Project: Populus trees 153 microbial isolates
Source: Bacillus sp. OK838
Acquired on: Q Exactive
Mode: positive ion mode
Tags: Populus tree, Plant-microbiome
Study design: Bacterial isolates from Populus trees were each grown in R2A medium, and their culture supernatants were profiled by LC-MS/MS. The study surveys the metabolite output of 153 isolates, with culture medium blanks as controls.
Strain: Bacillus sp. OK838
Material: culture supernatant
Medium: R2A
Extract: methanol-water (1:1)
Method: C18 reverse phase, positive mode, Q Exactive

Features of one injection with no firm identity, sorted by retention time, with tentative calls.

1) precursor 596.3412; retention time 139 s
120.0809 51
127.0867 34
129.1024 59
155.0816 206 C7H11N2O2+
169.1337 53 C9H17N2O+
197.1286 79 C10H17N2O2+
226.1553 98 C11H20N3O2+
244.1295 999 C10H18N3O4+
245.0774 39
245.1333 61
254.1502 626 C12H20N3O3+
255.1538 43
325.2238 746
326.2272 71
353.2188 536
354.2223 58
497.2722 64 C22H37N6O7+ (loss of C5H9NO)
596.3413 182 precursor
What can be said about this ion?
Tentative composition C27H46N7O8+. This ion alone may not settle the call. (p = 0.56)

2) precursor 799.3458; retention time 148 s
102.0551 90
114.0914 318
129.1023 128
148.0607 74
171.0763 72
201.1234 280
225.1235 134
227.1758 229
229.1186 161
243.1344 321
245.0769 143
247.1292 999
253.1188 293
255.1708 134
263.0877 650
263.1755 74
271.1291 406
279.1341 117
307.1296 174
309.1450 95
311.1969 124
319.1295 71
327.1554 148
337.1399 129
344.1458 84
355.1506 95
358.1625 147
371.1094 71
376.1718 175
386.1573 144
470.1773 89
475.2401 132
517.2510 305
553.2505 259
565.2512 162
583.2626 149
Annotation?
Losses from the precursor: C12H20O10 to 475.2401. By mass alone: 171.0763 C7H11N2O3+, 148.0607 C5H10NO4+, 114.0914 C6H12NO+, 102.0551 C4H8NO2+.

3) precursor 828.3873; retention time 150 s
127.0867 91 C6H11N2O+
155.0818 127 C7H11N2O2+
171.0768 85 C7H11N2O3+
208.1083 59 C10H14N3O2+
226.1190 270 C10H16N3O3+
268.1291 81 C12H18N3O4+
283.1407 100
285.1566 108
318.1450 77 C16H20N3O4+
325.1511 89
325.1874 138
328.1872 64
352.1992 58
362.1829 62
375.1667 70
380.1933 191
387.2031 105
415.1988 219
444.2247 106
449.2050 95
454.2340 94
472.2191 383
473.2225 59
546.2563 999
547.2581 182
550.2624 223
553.2985 112
600.2766 62
603.2781 117 C28H39N6O9+
669.3350 135
672.3561 62
679.3207 321
680.3223 56
697.3306 589 C33H45N8O9+ (loss of C5H9NO3)
698.3353 110
828.3897 442 precursor
Identity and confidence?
Ion C38H54N9O12+, likely [M+H]+ of C38H53N9O12; structure open. (p = 0.78)
